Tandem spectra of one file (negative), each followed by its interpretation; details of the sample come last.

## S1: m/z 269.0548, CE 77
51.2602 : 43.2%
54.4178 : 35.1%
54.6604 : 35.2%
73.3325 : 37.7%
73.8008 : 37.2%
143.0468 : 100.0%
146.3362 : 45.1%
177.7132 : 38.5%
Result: Ion formula C8H14ClN2O6-; adduct and structure open. Another ion of the same compound would help confirm this. The spectrum may be mixed. Retention time: 5.9 min.

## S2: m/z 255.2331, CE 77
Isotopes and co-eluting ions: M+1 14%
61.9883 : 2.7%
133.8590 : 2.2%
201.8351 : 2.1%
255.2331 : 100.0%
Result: Ion formula C16H31O2-; adduct and structure open. Retention time: 5.9 min.

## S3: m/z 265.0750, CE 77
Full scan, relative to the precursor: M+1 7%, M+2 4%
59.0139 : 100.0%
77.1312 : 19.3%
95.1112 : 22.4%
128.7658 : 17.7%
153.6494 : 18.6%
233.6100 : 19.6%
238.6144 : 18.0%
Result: Ion formula C10H17O6S-; adduct and structure open. A better scan would help confirm this. Much of the strong signal is not assigned to this ion. Retention time: 5.9 min.

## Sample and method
Acquired on: Thermo Orbitrap Exploris 240
Run type: pooled QC
Sample: material: Bacterial cells
Study: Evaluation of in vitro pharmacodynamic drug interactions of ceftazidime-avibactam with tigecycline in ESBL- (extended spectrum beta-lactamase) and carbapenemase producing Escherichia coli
